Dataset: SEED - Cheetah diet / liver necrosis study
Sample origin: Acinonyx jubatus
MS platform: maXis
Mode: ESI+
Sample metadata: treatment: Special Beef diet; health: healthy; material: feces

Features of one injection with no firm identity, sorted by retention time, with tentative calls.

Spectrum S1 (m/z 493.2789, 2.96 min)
  70.064,12 C4H8N+
  86.096,9 C5H12N+
  98.096,3 C6H12N+
  100.075,4 C5H10NO+
  110.071,3 C5H8N3+
  115.085,4 C5H11N2O+
  116.071,7 C5H10NO2+
  119.049,5 C8H7O+
  120.058,3
  120.080,5 C8H10N+
  128.069,5
  129.103,7
  129.137,7 C7H17N2+
  136.073,5
  143.117,5 C7H15N2O+
  155.081,4 C7H11N2O2+
  155.117,19 C8H15N2O+
  157.075,3 C10H9N2+
  173.093,6
  201.124,3
  212.175,6 C11H22N3O+
  214.193,9
  229.201,13 C11H25N4O+
  230.206,3
  251.070,13 C16H11O3+
  252.070,4
  265.086,64
  266.089,8
  322.144,6 C20H20NO3+ loss of C8H17N3O
  348.126,4
  419.194,4 C25H27N2O4+ loss of C3H10N2
  450.241,6
  464.256,10
  465.247,4 C26H33N4O4+ loss of C2H4
  476.254,7 C28H34N3O4+ loss of NH3
  493.281,100 C28H37N4O4+ precursor
Which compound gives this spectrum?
Tentatively O=C1CC2NCCCNCCCCN(CCCN1)C(=O)C1c3c(cccc32)OC1c1ccc(O)cc1 or a related isomer (C28H36N4O4, [M+H]+). Confidence 0.50.
Possible structures for C28H36N4O4 [M+H]+ (probability): O=C1C2c3cc(ccc3OC2c2ccc(O)cc2)C2CC(O)=NCCCN1CCCCNCCCN2 (0.27); O=C1CC2NCCCNCCCCN(CCCN1)C(=O)C=Cc1ccc(O)c(c1)Oc1ccc2cc1 (0.15); O=C1CC2NCCCNCCCCN(CCCN1)C(=O)C1c3c(cccc32)OC1c1ccc(O)cc1 (0.14); something else (0.44)

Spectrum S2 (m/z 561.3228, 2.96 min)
  70.067,12
  86.096,35 C5H12N+
  116.070,20 C5H10NO2+
  127.083,13
  129.102,13 C6H13N2O+
  136.075,14 C8H10NO+
  143.116,25
  145.096,14 C6H13N2O2+
  155.081,23 C7H11N2O2+
  157.133,19 C8H17N2O+
  169.098,14
  171.076,17 C7H11N2O3+
  171.113,52 C8H15N2O2+
  172.110,14 C12H14N+
  173.091,34 C7H13N2O3+
  173.128,20 C8H17N2O2+
  185.125,12
  189.088,12 C8H9N6+
  197.128,14 C10H17N2O2+
  201.121,14 C9H17N2O3+
  215.138,16 C10H19N2O3+
  219.079,17 C16H11O+
  219.132,11 C9H19N2O4+
  228.132,15
  254.151,100
  255.152,15
  272.160,73 C12H22N3O4+
  286.177,11
  297.192,15
  325.186,64
  326.192,11
  343.199,32 C17H29NO6+•
  428.292,12 C18H42N3O8+ loss of C6H3N3O
  429.298,11
  438.266,12
  456.281,12 C21H38N5O6+ loss of C3H7NO3
Identity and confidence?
Tentative composition C24H45N6O9+. Confidence 0.69.

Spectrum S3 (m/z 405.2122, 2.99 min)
  72.081,9 C4H10N+
  74.059,5 C3H8NO+
  86.096,5 C5H12N+
  110.070,2
  111.091,3
  116.070,2
  118.064,4
  120.079,5
  128.106,15 C7H14NO+
  129.065,3
  129.105,5
  130.065,5 C9H8N+
  132.079,3
  136.075,6 C8H10NO+
  138.089,4
  144.081,6
  146.058,10 C9H8NO+
  147.113,2
  155.115,3
  159.090,16 C10H11N2+
  170.058,3
  173.091,2
  173.127,22 C8H17N2O2+
  174.131,3
  183.145,3
  188.069,100 C11H10NO2+
  189.073,14
  201.124,11 C9H17N2O3+
  205.097,33 C11H13N2O2+
  206.101,4
  218.149,3
  245.093,6 C18H13O+ loss of C2H16N4O4
  260.139,6 C14H18N3O2+ loss of C6H11NO3
  261.143,2
  306.145,17
  307.146,2
Which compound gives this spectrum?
Likely CC(C)C(N)C(=O)NC(C(=O)NC(Cc1c[nH]c2ccccc12)C(=O)O)C(C)O or a close isomer (C20H28N4O5, [M+H]+). Likely class: Polypeptides. Confidence 0.73.
Possible structures for C20H28N4O5 [M+H]+ (probability): CC(C)C(N)C(=O)NC(C(=O)NC(Cc1c[nH]c2ccccc12)C(=O)O)C(C)O (0.73); something else (0.27)

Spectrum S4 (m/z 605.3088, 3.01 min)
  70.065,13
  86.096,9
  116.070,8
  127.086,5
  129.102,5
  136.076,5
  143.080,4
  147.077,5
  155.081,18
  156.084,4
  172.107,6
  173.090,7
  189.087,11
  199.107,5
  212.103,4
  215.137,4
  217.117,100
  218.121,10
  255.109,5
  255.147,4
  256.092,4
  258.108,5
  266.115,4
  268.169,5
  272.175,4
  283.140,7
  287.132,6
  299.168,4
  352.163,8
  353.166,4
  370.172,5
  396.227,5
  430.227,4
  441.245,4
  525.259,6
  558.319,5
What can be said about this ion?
Small ions: 116.070 C5H10NO2+, 86.096 C5H12N+, 70.065 C4H8N+.

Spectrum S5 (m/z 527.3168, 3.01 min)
  84.045,13 C4H6NO+
  84.080,12 C5H10N+
  86.096,23 C5H12N+
  102.054,11 C4H8NO2+
  116.071,17 C5H10NO2+
  120.077,13
  129.102,100 C6H13N2O+
  130.104,13
  136.075,73 C8H10NO+
  141.102,11 C7H13N2O+
  147.076,11 C5H11N2O3+
  147.110,12
  155.079,12 C5H9N5O+•
  157.096,44 C7H13N2O2+
  169.131,25
  183.147,14
  185.164,14 C10H21N2O+
  189.090,15 C12H13O2+
  197.127,26 C10H17N2O2+
  199.181,18 C11H23N2O+
  204.133,17 C8H18N3O3+
  211.146,23 C16H19+
  214.117,42 C9H16N3O3+
  215.138,21 C10H19N2O3+
  230.112,19 C9H16N3O4+
  247.108,18
  265.116,37
  268.164,18 C13H22N3O3+
  285.193,38
  296.198,14 C17H28O4+•
  298.694,10
  301.183,39
  313.186,34 C14H25N4O4+
  314.189,14
  384.260,12
  400.257,11 C23H34N3O3+ loss of CH9N3O4
Which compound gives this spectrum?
Ion C24H43N6O7+, likely [M+H]+ of C24H42N6O7; structure open. A better scan would help confirm this. Confidence 0.72.

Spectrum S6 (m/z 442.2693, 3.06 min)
  72.080,5 C4H10N+
  86.096,4
  107.048,12
  120.081,2
  129.101,3
  149.059,8 C9H9O2+
  205.133,18 C12H17N2O+
  206.117,100 C12H16NO2+
  207.120,14
  220.132,8 C13H18NO2+
  223.143,4
  276.207,11
  277.190,16 C16H25N2O2+ loss of C9H11NO2
  278.195,2
  294.217,10 C16H28N3O2+ loss of C9H8O2
  425.245,8
  426.247,2
  442.268,24 C25H36N3O4+ precursor
What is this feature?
Ion C25H36N3O4+, likely [M+H]+ of C25H35N3O4; structure open. Likely class: Phenols. Confidence 0.87.
Possible structures for C25H35N3O4 [M+H]+ (probability): NCCCCN(CCCNC(=O)CCc1ccc(O)cc1)C(=O)CCc1ccc(O)cc1 (in silico) (0.11); O=C(CCc1ccc(O)cc1)NCCCCNCCCNC(=O)CCc1ccc(O)cc1 (in silico) (0.05); something else (0.84)

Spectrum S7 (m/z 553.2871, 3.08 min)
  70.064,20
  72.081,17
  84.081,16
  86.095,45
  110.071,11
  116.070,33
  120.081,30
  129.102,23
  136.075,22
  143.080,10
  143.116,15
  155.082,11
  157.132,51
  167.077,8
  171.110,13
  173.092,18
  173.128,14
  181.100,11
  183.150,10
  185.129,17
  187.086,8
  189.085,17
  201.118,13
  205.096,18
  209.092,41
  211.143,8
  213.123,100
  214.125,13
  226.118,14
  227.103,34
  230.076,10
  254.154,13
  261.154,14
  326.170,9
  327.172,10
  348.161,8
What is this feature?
Small ions: 143.080 C6H11N2O2+, 120.081 C8H10N+, 116.070 C5H10NO2+, 86.095 C5H12N+, 84.081 C5H10N+, 72.081 C4H10N+, 70.064 C4H8N+.

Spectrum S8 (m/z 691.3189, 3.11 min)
  86.095,18 C5H12N+
  120.080,28 C8H10N+
  131.118,21 C6H15N2O+
  132.101,12 C6H14NO2+
  136.075,13 C8H10NO+
  162.055,9 C9H8NO2+
  173.092,8 C7H13N2O3+
  175.086,43 C10H11N2O+
  189.086,12 C7H13N2O4+
  194.081,8 C10H12NO3+
  201.123,11 C9H17N2O3+
  205.096,8 C11H13N2O2+
  219.135,17
  222.075,15 C11H12NO4+
  225.123,12 C11H17N2O3+
  230.115,8
  242.150,43
  249.087,11 C12H13N2O4+
  264.103,11
  283.143,30 C17H19N2O2+
  292.096,17
  298.139,18
  309.122,100 C18H17N2O3+
  310.124,19
  316.153,7 C18H22NO4+
  323.158,8 C16H23N2O5+
  327.132,14 C18H19N2O4+
  345.137,7
  371.195,19 C21H27N2O4+
  396.155,10 C21H22N3O5+
  440.212,9
  458.221,12 C18H36NO12+
  527.250,15
  539.281,12
  557.292,11
  688.383,10
What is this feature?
Tentative composition C33H47N4O12+. A better scan would help confirm this. Confidence 0.69.

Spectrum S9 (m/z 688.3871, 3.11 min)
  86.096,17 C5H12N+
  115.086,10 C5H11N2O+
  120.080,37 C8H10N+
  129.101,19 C6H13N2O+
  131.117,18 C6H15N2O+
  132.100,10 C6H14NO2+
  136.073,12
  162.053,9
  173.089,25
  175.086,30 C10H11N2O+
  187.106,14 C8H15N2O3+
  205.097,11 C11H13N2O2+
  213.124,10
  219.131,31
  222.075,13
  225.121,16 C11H17N2O3+
  230.116,15 C14H16NO2+
  231.168,10 C11H23N2O3+
  242.149,94 C11H20N3O3+
  243.150,11
  258.107,9
  264.104,14
  283.142,33 C17H19N2O2+
  292.097,17
  298.143,16
  309.122,100 C18H17N2O3+
  310.126,19
  323.160,13
  371.191,46
  396.164,12
  440.212,26
  458.223,13 C19H32N5O8+
  539.281,21
  540.279,10
  557.296,17
  688.385,18 C30H54N7O11+ precursor
Which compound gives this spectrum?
Tentative composition C30H54N7O11+. Confidence 0.53.

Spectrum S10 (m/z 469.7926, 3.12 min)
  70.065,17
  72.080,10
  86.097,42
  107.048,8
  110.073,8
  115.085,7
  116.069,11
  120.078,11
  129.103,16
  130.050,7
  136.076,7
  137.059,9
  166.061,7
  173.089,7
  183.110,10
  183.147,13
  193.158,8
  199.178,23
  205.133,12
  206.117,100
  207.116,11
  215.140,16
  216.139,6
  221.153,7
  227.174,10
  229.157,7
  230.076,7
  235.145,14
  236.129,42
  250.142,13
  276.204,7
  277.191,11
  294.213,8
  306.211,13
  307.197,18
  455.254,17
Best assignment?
Small ions: 136.076 C8H10NO+, 130.050 C5H8NO3+, 129.103 C6H13N2O+, 116.069 C5H10NO2+, 115.085 C5H11N2O+, 86.097 C5H12N+, 72.080 C4H10N+, 70.065 C4H8N+.

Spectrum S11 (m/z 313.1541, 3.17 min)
  86.094,4
  103.054,11 C8H7+
  105.029,4 C2H5N2O3+
  120.080,100 C8H10N+ loss of C10H11NO3
  121.081,8
  132.997,4
  134.006,5
  149.059,8 C9H9O2+ loss of C9H12N2O
  151.006,12
  161.999,4
  169.014,5
  193.015,6
  211.027,8
  229.038,7
  249.096,4
Which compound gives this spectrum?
Likely Phe-Phe, NC(Cc1ccccc1)C(=O)NC(Cc1ccccc1)C(=O)O or a close isomer (C18H20N2O3, [M+H]+). Likely class: Carboxylic acids and derivatives. Confidence 0.84.
Possible structures for C18H20N2O3 [M+H]+ (probability): Phe-Phe, NC(Cc1ccccc1)C(=O)NC(Cc1ccccc1)C(=O)O (0.84); something else (0.16)

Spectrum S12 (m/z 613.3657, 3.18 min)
  70.065,5 C4H8N+
  72.079,4
  74.061,3 C3H8NO+
  86.059,5 C4H8NO+
  86.095,14 C5H12N+
  101.069,3
  116.070,10 C5H10NO2+
  127.086,3 C6H11N2O+
  129.100,5
  133.060,3 C4H9N2O3+
  136.074,10 C8H10NO+
  147.075,5
  155.083,9
  158.093,4
  169.094,6
  173.092,12 C7H13N2O3+
  175.116,9
  181.096,6 C9H13N2O2+
  185.090,4 C8H13N2O3+
  187.106,5 C8H15N2O3+
  189.086,14
  197.128,7 C10H17N2O2+
  199.107,4 C9H15N2O3+
  199.139,3
  211.143,4 C11H19N2O2+
  213.161,5
  225.120,5
  230.112,5 C9H16N3O4+
  240.131,4
  271.179,6 C17H23N2O+
  272.169,4
  326.171,6
  373.226,3
  386.200,3
  415.200,3 C15H27N8O6+ loss of C12H22O2
  613.367,100 C27H49N8O8+ precursor
Best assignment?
Ion C27H49N8O8+, likely [M+H]+ of C27H48N8O8; structure open. Likely class: Polypeptides. A better scan would help confirm this. Confidence 0.87.

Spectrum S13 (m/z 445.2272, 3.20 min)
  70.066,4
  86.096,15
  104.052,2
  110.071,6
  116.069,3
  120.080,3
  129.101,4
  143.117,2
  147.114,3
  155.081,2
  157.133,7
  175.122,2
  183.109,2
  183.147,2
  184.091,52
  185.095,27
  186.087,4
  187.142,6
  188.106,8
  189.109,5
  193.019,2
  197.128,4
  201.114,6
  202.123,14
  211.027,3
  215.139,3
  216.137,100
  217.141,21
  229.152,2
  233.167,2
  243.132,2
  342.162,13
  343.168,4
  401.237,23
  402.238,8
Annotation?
Mass differences fit CO2 to 401.237. Small ions: 86.096 C5H12N+.

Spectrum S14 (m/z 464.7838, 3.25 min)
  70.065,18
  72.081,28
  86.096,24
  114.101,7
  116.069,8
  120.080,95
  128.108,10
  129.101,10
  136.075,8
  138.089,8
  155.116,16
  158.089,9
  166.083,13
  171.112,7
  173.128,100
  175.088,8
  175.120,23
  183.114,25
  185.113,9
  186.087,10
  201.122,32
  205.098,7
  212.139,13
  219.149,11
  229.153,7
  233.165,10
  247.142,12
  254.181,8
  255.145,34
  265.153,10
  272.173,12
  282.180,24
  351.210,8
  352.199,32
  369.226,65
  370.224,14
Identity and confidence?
Small ions: 120.080 C8H10N+, 116.069 C5H10NO2+, 86.096 C5H12N+, 72.081 C4H10N+, 70.065 C4H8N+.

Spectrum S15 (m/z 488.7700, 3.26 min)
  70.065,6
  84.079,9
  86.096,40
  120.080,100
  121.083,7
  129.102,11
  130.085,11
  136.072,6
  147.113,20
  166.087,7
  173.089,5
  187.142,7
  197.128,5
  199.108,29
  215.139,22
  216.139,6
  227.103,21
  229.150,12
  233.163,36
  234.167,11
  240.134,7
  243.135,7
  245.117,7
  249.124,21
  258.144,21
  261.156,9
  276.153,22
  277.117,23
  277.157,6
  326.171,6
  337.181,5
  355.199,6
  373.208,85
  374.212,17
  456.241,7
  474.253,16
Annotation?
Small ions: 129.102 C6H13N2O+, 120.080 C8H10N+, 86.096 C5H12N+, 84.079 C5H10N+, 70.065 C4H8N+.

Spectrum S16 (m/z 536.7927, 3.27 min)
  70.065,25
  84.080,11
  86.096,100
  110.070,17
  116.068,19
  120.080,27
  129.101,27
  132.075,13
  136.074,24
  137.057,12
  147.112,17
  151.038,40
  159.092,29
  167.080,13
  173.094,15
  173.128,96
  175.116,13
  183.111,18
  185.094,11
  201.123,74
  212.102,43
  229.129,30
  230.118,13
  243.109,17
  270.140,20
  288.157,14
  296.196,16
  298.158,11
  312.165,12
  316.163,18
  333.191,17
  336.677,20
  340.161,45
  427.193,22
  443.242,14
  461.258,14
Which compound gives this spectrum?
Small ions: 120.080 C8H10N+, 86.096 C5H12N+, 84.080 C5H10N+, 70.065 C4H8N+.
